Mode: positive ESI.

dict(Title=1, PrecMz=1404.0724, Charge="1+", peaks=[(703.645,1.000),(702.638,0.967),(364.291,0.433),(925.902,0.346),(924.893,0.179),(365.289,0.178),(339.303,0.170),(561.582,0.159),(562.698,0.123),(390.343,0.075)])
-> Ion formula probably C78H153N2O14P2+. This ion alone may not settle the call. Some main peaks are unassigned, so the spectrum may be mixed. Observed at 3475 s.

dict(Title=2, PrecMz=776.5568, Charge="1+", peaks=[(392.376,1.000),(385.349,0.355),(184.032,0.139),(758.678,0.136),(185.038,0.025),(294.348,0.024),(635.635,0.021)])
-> Ion formula probably C45H79NO7P+. Some main peaks are unassigned, so the spectrum may be mixed. Observed at 3484 s.

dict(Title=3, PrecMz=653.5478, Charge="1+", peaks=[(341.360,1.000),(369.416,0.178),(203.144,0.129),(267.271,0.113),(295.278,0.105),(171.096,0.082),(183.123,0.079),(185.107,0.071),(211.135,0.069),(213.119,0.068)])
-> Composition C43H73O4+; not identified further. A better scan would help confirm this. Some main peaks are unassigned, so the spectrum may be mixed. Observed at 3484 s.

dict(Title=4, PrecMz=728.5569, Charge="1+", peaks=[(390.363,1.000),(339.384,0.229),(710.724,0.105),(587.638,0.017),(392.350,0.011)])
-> Composition C41H79NO7P+; not identified further. A better scan would help confirm this. (p = 0.98). Observed at 3485 s.

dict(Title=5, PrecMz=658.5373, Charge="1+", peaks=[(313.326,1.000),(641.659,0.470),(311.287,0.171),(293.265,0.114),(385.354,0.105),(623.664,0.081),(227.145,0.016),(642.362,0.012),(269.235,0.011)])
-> Composition C41H72NO5+; not identified further. A better scan would help confirm this. Some main peaks are unassigned, so the spectrum may be mixed. Observed at 3495 s.

dict(Title=6, PrecMz=810.5987, peaks=[(184.040,1.000,"C11H6NO2+"),(752.715,0.297),(750.696,0.136),(751.810,0.073),(184.896,0.030),(524.464,0.023),(626.666,0.019),(749.728,0.016),(526.472,0.014),(669.822,0.012)])
-> Probably PC 38:4, C46H84NO8P, as [M+H]+. (p = 0.74). Observed at 3512 s.

dict(Title=7, PrecMz=778.5717, Charge="1+", peaks=[(392.424,1.000,"C27H54N+"),(387.406,0.430),(760.733,0.129),(637.726,0.067),(418.433,0.052),(510.417,0.022)])
-> Ion formula probably C45H81NO7P+. Observed at 3518 s.

dict(Title=8, PrecMz=587.5383, Charge="1+", peaks=[(307.299,1.000,"C21H39O+"),(95.085,0.485,"C7H11+"),(121.101,0.341,"C9H13+"),(109.101,0.274,"C8H13+"),(135.117,0.268,"C10H15+"),(264.268,0.265),(93.070,0.250,"C7H9+"),(97.065,0.216,"C6H9O+"),(97.101,0.200,"C7H13+"),(107.085,0.193,"C8H11+")])
-> Ion formula probably C39H71O3+. Observed at 3524 s.

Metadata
Organism: Papio anubis
MS platform: LTQ Orbitrap Velos (Thermo Scientific)
Preparation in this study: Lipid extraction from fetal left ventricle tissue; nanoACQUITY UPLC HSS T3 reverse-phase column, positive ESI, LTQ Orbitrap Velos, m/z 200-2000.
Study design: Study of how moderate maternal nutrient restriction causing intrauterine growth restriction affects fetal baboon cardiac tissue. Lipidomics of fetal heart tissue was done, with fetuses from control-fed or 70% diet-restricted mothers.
Run details: material: fetal cardiac tissue
Study: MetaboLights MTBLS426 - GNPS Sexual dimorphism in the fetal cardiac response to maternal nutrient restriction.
